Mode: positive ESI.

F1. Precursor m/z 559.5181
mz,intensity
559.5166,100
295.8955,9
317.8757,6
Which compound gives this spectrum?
Composition C34H68N2NaO2+; not identified further. This ion alone may not settle the call. tR 11.9 min.

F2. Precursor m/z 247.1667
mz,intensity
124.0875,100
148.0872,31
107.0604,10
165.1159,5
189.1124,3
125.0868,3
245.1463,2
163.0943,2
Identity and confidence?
Tentative composition C12H19N6+. (p = 0.74). tR 13.2 min.
Assigned peaks: 148.0872 C8H10N3+ loss of C4H9N3; 124.0875 C6H10N3+; 107.0604 C6H7N2+

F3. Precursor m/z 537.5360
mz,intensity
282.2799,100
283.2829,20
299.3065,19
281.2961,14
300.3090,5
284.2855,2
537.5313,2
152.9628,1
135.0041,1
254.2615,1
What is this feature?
Tentatively N-[2-(hexadecanoylamino)ethyl]hexadecanamide, CCCCCCCCCCCCCCCC(=O)NCCNC(=O)CCCCCCCCCCCCCCC or a related isomer (C34H68N2O2, [M+H]+). Class: Fatty Acyls. (p = 0.68). tR 11.9 min.
Chance of each structure for C34H68N2O2 [M+H]+: N-[2-(hexadecanoylamino)ethyl]hexadecanamide, CCCCCCCCCCCCCCCC(=O)NCCNC(=O)CCCCCCCCCCCCCCC: 68%; none of these: 32%
Assigned peaks: 537.5313 C34H69N2O2+ precursor; 299.3065 C18H39N2O+; 282.2799 C18H36NO+; 281.2961 C18H37N2+

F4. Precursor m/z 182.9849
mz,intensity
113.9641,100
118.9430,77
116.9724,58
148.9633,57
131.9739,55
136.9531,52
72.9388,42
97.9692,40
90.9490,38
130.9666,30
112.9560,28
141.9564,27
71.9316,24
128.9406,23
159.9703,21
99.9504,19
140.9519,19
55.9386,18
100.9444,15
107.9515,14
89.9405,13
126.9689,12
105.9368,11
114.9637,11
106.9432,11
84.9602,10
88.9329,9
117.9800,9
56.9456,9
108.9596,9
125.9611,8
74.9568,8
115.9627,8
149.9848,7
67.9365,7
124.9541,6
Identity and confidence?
Likely inorganic or metal-containing ion. (p = 0.80). tR 13.3 min.

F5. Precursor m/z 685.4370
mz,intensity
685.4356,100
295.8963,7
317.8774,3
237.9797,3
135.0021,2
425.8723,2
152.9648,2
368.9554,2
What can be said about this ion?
Composition C42H63NaO4P+; not identified further. This ion alone may not settle the call. tR 11.8 min.

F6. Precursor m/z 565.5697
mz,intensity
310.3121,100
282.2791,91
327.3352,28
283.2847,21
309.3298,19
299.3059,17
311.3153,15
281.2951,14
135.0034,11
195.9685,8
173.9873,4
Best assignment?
Likely N-[2-(hexadecanoylamino)ethyl]octadecanamide, CCCCCCCCCCCCCCCCCC(=O)NCCNC(=O)CCCCCCCCCCCCCCC or a close isomer (C36H72N2O2, [M+H]+). (p = 0.73). tR 13.1 min.
Chance of each structure for C36H72N2O2 [M+H]+: N-[2-(hexadecanoylamino)ethyl]octadecanamide, CCCCCCCCCCCCCCCCCC(=O)NCCNC(=O)CCCCCCCCCCCCCCC: 73%; none of these: 27%
Assigned peaks: 327.3352 C20H43N2O+; 310.3121 C20H40NO+; 299.3059 C18H39N2O+; 282.2791 C18H36NO+; 281.2951 C18H37N2+

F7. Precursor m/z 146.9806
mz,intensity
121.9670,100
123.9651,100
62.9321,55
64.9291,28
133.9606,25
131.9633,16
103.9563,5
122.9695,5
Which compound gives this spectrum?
Likely inorganic or metal-containing ion. (p = 0.80). tR 13.1 min.

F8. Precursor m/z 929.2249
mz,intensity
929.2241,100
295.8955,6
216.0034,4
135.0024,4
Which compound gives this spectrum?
Likely siloxane background ion. A better scan would help confirm this. (p = 0.93). tR 11.4 min.

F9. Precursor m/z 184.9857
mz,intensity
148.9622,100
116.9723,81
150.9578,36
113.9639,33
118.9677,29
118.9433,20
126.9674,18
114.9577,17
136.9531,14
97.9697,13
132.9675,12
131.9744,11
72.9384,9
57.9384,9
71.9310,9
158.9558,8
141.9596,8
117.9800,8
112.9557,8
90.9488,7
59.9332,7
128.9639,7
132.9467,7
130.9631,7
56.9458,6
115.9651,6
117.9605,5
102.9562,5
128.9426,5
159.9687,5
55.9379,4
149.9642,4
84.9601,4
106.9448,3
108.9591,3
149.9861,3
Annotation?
Likely inorganic or metal-containing ion. (p = 0.80). tR 13.3 min.

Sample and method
Acquired on: maXis
Study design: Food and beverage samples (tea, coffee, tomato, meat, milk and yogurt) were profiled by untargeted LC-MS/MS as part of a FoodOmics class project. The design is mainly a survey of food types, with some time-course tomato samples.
Sample metadata: method: C18 reversed-phase UHPLC, maXis Impact, positive mode; run type: blank
Project: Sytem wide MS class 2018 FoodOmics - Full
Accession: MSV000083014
